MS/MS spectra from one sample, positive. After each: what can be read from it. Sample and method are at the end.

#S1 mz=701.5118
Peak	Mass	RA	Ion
1	603.5352	100	C39H71O4+
2	70.9805	50
3	184.0741	27
4	69.0707	11	C5H9+
5	95.0862	11	C7H11+
6	70.9849	10
7	97.1021	9	C7H13+
8	83.0863	9	C6H11+
9	81.0706	8	C6H9+
10	701.5215	8	C39H74O8P+ (precursor)
11	121.1015	7	C9H13+
12	155.0106	6	C3H8O5P+
13	504.9352	5
14	639.3362	5
15	111.1169	5	C8H15+
16	339.2872	5
17	414.0439	5
18	151.8315	5
-> C39H74O8P+; most likely C39H73O8P as [M+H]+. No structure assigned. Likely class: Glycerophospholipids. (p = 0.95). Retention time: 1707 s.

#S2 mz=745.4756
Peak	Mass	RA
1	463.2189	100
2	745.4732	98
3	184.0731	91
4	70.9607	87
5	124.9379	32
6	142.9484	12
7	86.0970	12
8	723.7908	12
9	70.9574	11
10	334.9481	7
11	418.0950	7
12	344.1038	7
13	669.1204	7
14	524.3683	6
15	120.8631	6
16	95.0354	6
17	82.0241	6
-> Small ions: 95.0354 C3H3N4+, 86.0970 C5H12N+. Retention time: 1712 s.

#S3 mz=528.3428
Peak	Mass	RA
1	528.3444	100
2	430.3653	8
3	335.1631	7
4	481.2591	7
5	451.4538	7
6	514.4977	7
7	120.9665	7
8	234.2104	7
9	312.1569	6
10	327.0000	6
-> Ion formula probably C26H52NNaO6P+. Retention time: 1714 s.

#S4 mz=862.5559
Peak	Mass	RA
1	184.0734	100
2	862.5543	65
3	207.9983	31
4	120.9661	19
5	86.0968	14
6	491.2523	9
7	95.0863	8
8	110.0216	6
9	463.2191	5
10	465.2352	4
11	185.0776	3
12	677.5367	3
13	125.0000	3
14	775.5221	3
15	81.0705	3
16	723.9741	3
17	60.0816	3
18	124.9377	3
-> Small ions: 95.0863 C7H11+, 86.0968 C5H12N+. Retention time: 1714 s.

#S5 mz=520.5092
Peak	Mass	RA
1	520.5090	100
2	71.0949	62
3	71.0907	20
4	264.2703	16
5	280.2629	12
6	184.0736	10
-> Ion formula probably C34H66NO2+. Retention time: 1716 s.

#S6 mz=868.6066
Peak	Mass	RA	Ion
1	184.0735	100
2	683.5962	19	C43H80NaO4+
3	86.0971	19	C5H12N+
4	868.6096	18	C46H88NNaO10P+ (precursor)
5	207.9983	8	C3H8NNaO6P+
6	125.0003	7
7	185.0770	6
8	95.0858	5	C7H11+
9	72.1037	5
10	81.0706	3
11	723.8734	3
12	120.9666	3
13	67.0552	3
14	109.1016	2
15	83.0863	2
-> Ion formula probably C46H88NNaO10P+. This ion alone may not settle the call. (p = 0.58). Retention time: 1719 s.

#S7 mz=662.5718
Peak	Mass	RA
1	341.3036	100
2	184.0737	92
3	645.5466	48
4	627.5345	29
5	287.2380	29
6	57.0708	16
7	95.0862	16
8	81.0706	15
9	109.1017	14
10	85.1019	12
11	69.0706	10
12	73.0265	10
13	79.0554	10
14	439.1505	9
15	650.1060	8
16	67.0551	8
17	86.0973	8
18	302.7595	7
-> Neutral losses: NH3 to 645.5466. Small ions: 109.1017 C8H13+, 95.0862 C7H11+, 86.0973 C5H12N+, 85.1019 C6H13+, 81.0706 C6H9+, 69.0706 C5H9+, 67.0551 C5H7+. Retention time: 1720 s.

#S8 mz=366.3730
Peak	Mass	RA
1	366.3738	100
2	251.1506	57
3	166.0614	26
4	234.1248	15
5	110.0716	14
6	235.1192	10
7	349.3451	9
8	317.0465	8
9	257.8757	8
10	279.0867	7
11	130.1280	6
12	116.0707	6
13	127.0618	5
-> Small ions: 116.0707 C5H10NO2+, 110.0716 C5H8N3+. Retention time: 1720 s.

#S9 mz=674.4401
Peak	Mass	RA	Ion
1	184.0734	100
2	674.4445	40	C35H65NO9P+ (precursor)
3	86.0968	12	C5H12N+
4	125.0003	3
-> Ion formula probably C35H65NO9P+. Likely class: Glycerophospholipids. (p = 0.90). Retention time: 1721 s.

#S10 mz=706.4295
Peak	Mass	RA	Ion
1	184.0734	100
2	706.4321	17	C35H65NO11P+ (precursor)
3	86.0971	13	C5H12N+
4	688.4116	3
5	125.0003	2
-> Ion formula probably C35H65NO11P+. Retention time: 1721 s.

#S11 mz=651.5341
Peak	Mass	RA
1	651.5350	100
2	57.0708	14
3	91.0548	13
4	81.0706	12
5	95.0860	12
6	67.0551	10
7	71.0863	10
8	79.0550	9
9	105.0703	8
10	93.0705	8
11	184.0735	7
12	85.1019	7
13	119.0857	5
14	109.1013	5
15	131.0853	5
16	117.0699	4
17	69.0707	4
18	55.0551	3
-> Tentative formulas, best first: C43H71O4+ (92% of fragment height); C35H75N2O6S+ (92% of fragment height). Top candidate: [M+H]+ of C43H70O4. Assuming C43H71O4+: main product ions: 131.0853 C10H11+, 119.0857 C9H11+, 117.0699 C9H9+, 109.1013 C8H13+, 105.0703 C8H9+, 95.0860 C7H11+, 93.0705 C7H9+, 91.0548 C7H7+, 85.1019 C6H13+, 81.0706 C6H9+, 79.0550 C6H7+, 71.0863 C5H11+, 69.0707 C5H9+, 67.0551 C5H7+, 57.0708 C4H9+, 55.0551 C4H7+. Retention time: 1721 s.

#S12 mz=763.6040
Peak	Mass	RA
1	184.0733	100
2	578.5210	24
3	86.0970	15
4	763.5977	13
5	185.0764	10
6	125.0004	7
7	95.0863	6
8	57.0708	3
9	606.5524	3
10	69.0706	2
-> Small ions: 95.0863 C7H11+, 86.0970 C5H12N+. Retention time: 1727 s.

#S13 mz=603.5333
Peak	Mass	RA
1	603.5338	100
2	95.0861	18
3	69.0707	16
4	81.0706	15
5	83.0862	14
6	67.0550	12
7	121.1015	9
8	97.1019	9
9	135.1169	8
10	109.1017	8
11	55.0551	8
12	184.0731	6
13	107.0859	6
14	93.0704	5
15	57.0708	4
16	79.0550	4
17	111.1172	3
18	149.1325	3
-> Tentative formulas, best first: C39H71O4+ (95% of fragment height). Top candidate: [M+H]+ of C39H70O4. Assuming C39H71O4+: fragments: 149.1325 C11H17+, 135.1169 C10H15+, 121.1015 C9H13+, 111.1172 C8H15+, 109.1017 C8H13+, 107.0859 C8H11+, 97.1019 C7H13+, 95.0861 C7H11+, 93.0704 C7H9+, 83.0862 C6H11+, 81.0706 C6H9+, 79.0550 C6H7+, 69.0707 C5H9+, 67.0550 C5H7+, 57.0708 C4H9+, 55.0551 C4H7+. Retention time: 1728 s.

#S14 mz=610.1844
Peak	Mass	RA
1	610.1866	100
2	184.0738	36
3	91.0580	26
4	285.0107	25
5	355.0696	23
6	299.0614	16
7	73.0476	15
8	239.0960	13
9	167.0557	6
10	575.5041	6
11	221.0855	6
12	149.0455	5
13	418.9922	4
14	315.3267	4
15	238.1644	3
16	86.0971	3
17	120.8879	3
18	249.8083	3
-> Reads as siloxane background ion. (p = 0.95). Retention time: 1729 s.

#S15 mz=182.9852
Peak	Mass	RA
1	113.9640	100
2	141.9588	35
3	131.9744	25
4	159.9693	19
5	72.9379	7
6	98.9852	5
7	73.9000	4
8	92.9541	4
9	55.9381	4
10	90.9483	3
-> Reads as inorganic or metal-containing ion. (p = 0.80). Retention time: 1732 s.

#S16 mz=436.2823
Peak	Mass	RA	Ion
1	419.2550	100
2	155.0104	93	C3H8O5P+
3	149.0236	32	C8H5O3+
4	265.2533	16	C18H33O+
5	98.9845	14	H4O4P+
6	81.0707	12	C6H9+
7	109.1017	9	C8H13+
8	135.1179	8	C10H15+
9	95.0865	8	C7H11+
10	121.1016	8	C9H13+
11	417.4358	7
12	97.1021	7	C7H13+
13	71.0864	7	C5H11+
14	305.2545	7
-> Ion formula probably C21H43NO6P+. (p = 0.70). Retention time: 1735 s.

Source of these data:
Sample origin: Mus musculus
MS platform: Q Exactive
This injection: method: reverse phase LC, Q Exactive, positive mode; extract: chloroform lipid extract, 3x diluted; material: whole brain; genotype: wild type
Dataset: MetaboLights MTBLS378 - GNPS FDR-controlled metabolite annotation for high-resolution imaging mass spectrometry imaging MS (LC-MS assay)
